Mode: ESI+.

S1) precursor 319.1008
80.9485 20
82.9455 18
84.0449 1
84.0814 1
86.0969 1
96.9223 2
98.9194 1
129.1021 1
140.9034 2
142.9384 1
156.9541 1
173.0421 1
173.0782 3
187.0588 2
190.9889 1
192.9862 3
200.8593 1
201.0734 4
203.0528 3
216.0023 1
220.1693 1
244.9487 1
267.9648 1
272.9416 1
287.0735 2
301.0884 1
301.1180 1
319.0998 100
Losses from the precursor: C5H8O4 to 187.0588. By mass alone: 86.0969 C5H12N+, 84.0814 C5H10N+. RT 0.7 min.

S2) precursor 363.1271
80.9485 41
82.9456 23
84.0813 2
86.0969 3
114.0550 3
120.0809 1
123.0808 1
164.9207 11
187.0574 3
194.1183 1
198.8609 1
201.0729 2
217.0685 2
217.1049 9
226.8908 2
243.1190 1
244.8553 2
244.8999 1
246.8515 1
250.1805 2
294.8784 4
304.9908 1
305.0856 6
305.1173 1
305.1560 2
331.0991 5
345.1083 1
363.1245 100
By mass alone: 114.0550 C5H8NO2+, 86.0969 C5H12N+. RT 0.7 min.

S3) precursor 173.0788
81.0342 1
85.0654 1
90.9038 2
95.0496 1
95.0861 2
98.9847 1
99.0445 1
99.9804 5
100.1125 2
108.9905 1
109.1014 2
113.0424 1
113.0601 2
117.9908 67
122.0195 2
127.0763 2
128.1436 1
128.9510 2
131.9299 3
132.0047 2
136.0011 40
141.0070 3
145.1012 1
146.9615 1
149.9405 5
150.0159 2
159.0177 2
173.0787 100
Best ion formula, uncertain: C6H14NaO4+. The call may need more than this one scan. RT 0.7 min.

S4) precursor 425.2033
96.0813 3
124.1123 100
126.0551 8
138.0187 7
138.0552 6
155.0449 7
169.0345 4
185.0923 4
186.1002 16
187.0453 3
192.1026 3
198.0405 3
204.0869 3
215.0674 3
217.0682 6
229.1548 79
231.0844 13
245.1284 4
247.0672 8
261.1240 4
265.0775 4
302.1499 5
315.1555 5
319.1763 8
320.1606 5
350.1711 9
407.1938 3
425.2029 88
By mass alone: 138.0552 C7H8NO2+, 138.0187 C6H4NO3+, 126.0551 C6H8NO2+, 124.1123 C8H14N+. RT 0.9 min.

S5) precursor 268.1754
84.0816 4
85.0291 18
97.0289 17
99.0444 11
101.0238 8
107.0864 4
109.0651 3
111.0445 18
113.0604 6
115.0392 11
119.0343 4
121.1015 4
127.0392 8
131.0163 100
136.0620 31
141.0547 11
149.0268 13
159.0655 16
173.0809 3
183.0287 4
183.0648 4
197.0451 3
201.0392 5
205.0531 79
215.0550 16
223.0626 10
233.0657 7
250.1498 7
Best ion formula, uncertain: C11H26NO6+. This ion alone may not settle the call. Much of the strong signal is not assigned to this ion. RT 0.9 min.

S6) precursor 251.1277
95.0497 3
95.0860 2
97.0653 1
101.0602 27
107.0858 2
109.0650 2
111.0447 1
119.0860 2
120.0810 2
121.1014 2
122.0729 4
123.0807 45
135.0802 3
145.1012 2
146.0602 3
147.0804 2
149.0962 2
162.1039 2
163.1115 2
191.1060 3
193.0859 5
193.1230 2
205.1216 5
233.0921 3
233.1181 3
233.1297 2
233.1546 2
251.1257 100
Tentative formulas, best first: C14H19O4+ (score 0.92, explains 53%). The first would be C14H18O4 as [M+H]+. Assuming C14H19O4+: peaks explained: 233.1181 C14H17O3+, 193.0859 C11H13O3+, 163.1115 C11H15O+, 147.0804 C10H11O+, 119.0860 C9H11+, 107.0858 C8H11+, 101.0602 C5H9O2+, 95.0497 C6H7O+. RT 1.5 min.

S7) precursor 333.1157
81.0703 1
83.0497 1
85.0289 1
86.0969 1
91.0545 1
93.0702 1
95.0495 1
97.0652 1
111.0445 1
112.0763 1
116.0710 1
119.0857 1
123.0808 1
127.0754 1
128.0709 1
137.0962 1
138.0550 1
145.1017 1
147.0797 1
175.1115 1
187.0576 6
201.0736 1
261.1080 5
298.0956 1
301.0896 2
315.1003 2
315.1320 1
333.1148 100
Losses from the precursor: CH4O to 301.0896, C5H8O4 to 201.0736, C6H10O4 to 187.0576. By mass alone: 128.0709 C6H10NO2+, 127.0754 C7H11O2+, 119.0857 C9H11+, 116.0710 C5H10NO2+, 112.0763 C6H10NO+, 111.0445 C6H7O2+, 97.0652 C6H9O+, 95.0495 C6H7O+, 93.0702 C7H9+, 91.0545 C7H7+, 86.0969 C5H12N+, 85.0289 C4H5O2+, 83.0497 C5H7O+, 81.0703 C6H9+. RT 1.5 min.

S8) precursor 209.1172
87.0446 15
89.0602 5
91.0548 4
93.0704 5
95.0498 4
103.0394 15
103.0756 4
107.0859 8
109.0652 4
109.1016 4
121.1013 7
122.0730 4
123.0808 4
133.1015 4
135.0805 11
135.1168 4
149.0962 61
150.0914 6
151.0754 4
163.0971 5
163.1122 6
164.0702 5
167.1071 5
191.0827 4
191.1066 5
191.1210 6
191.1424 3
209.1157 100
Losses from the precursor: C2H4O2 to 149.0962. By mass alone: 163.1122 C11H15O+, 109.1016 C8H13+, 109.0652 C7H9O+, 107.0859 C8H11+, 103.0756 C5H11O2+, 103.0394 C4H7O3+, 95.0498 C6H7O+, 93.0704 C7H9+, 91.0548 C7H7+, 89.0602 C4H9O2+, 87.0446 C4H7O2+. RT 1.6 min.

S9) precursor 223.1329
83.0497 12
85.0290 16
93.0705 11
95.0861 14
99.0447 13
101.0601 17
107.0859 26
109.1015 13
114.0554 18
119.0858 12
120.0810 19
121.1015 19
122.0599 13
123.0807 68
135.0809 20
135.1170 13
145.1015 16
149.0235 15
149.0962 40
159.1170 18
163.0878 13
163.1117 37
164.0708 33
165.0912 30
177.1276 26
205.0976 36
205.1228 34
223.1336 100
Losses from the precursor: H2O to 205.1228, CH2O2 to 177.1276, C2H4O2 to 163.1117, CH2O2 + H2O to 159.1170. By mass alone: 159.1170 C12H15+, 149.0962 C10H13O+, 135.1170 C10H15+, 119.0858 C9H11+, 109.1015 C8H13+, 107.0859 C8H11+, 101.0601 C5H9O2+, 99.0447 C5H7O2+, 95.0861 C7H11+, 93.0705 C7H9+, 85.0290 C4H5O2+, 83.0497 C5H7O+. RT 1.6 min.

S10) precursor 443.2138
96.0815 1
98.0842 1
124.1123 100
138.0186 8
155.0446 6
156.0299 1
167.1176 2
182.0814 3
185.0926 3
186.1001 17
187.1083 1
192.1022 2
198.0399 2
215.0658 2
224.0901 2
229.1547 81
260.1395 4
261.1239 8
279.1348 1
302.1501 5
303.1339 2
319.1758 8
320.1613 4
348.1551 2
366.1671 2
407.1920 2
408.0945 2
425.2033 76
By mass alone: 138.0186 C6H4NO3+, 124.1123 C8H14N+. RT 1.6 min.

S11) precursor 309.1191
79.0549 2
81.0704 4
84.0813 2
85.0290 2
86.0970 2
95.0861 2
109.0652 22 C7H9O+
111.0444 3
119.0858 2
121.1012 2
123.0807 84
124.0761 2
124.1124 2
127.0762 3
133.1012 2
136.0756 2
141.0913 4
161.0458 81
169.0860 17 C9H13O3+
193.0721 100 C8H9N4O2+
245.1280 2
246.1128 2
248.1288 2
263.1385 2
273.1220 3
291.0976 4
291.1331 10
292.1219 2
Likely formula C13H16N4O5 ([M+H]+, ion C13H17N4O5+). (p = 0.82). RT 1.9 min.
Ranked candidates for C13H16N4O5 [M+H]+: COC(=O)c1cn(C2CC(O)C(CO)O2)c2ncnc(N)c12 (in silico) 0.11; not listed 0.89

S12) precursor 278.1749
81.0341 2 C5H5O+
84.0449 3 C4H6NO+
84.0814 2 C5H10N+
85.0290 7 C4H5O2+
86.0971 3 C5H12N+
97.0653 2 C6H9O+
109.0653 2 C7H9O+
111.0445 2 C6H7O2+
120.0811 2 C8H10N+
123.0809 3
126.0551 11 C6H8NO2+
129.1026 2
142.0866 2 C7H12NO2+
158.0813 7 C7H12NO3+
161.0460 2
168.0654 4 C8H10NO3+
179.0704 2 C10H11O3+
185.0815 2
207.1007 3
225.1124 3
232.1351 2
243.1228 3
246.0977 2
246.1334 2
260.1267 4
260.1663 2 C16H22NO2+
261.1252 2
278.1760 100 C16H24NO3+ (precursor)
Likely formula C16H23NO3 ([M+H]+, ion C16H24NO3+). (p = 0.80). RT 2.4 min.

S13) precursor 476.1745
84.0448 2 C4H6NO+
84.0813 2 C5H10N+
85.0288 1 C4H5O2+
86.0967 2 C5H12N+
87.0447 1 C4H7O2+
89.0602 13 C4H9O2+
120.0807 1 C8H10N+
126.0547 2 C6H8NO2+
129.1022 2
133.0860 12
138.0553 7 C7H8NO2+
144.0655 2 C6H10NO3+
148.0603 3 C5H10NO4+
152.0733 2
168.0653 2 C8H10NO3+
177.1125 2 C8H17O4+
186.0761 1 C8H12NO4+
258.0954 2 C9H17NNaO6+
269.1146 1
283.1756 2 C12H27O7+
301.1399 3
327.2011 6
329.1334 2
377.0838 1
423.1318 1
458.1684 1
459.1437 1
476.1729 100 C18H31NNaO12+ (precursor)
Likely formula C18H31NO12 ([M+Na]+, ion C18H31NNaO12+). This ion alone may not settle the call. (p = 0.82). RT 2.6 min.

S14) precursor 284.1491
79.0549 3
89.0603 100 C4H9O2+
90.0636 47
91.0548 6 C7H7+
95.0496 4
119.0859 4
120.0812 4 C8H10N+
128.0710 3
129.0703 3
131.0730 3
133.0861 36
134.0894 33
135.1017 17 C6H15O3+
146.0965 31 C10H12N+
147.0806 6 C10H11O+
154.1227 5 C9H16NO+
164.1071 20 C10H14NO+
177.1125 4 C8H17O4+
178.1153 7
182.1177 3
206.1176 3
224.1281 13 C12H18NO3+
239.1498 4
240.1512 5
266.1031 4
266.1749 4
267.1348 3
284.1515 21 C14H22NO5+ (precursor)
Best ion formula, uncertain: C14H22NO5+. (p = 0.51). RT 2.7 min.

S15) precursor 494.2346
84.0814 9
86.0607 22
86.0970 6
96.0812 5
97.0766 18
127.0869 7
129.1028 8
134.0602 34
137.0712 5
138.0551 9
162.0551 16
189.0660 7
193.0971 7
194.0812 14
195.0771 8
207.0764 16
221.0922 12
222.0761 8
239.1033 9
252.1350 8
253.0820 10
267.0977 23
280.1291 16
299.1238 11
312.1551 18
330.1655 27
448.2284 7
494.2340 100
By mass alone: 138.0551 C7H8NO2+, 137.0712 C7H9N2O+, 134.0602 C8H8NO+, 129.1028 C6H13N2O+, 127.0869 C6H11N2O+, 97.0766 C5H9N2+, 96.0812 C6H10N+, 86.0970 C5H12N+, 86.0607 C4H8NO+, 84.0814 C5H10N+. Possible markers: 86.0970 (leucine or isoleucine immonium), 84.0814 (lysine or pipecolate immonium). RT 2.8 min.

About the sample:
Source given for the study: environmental samples
Mass spectrometer: Q Exactive
Extract: PPL solid-phase extraction
Method: positive mode
Material: seawater dissolved organic matter
Data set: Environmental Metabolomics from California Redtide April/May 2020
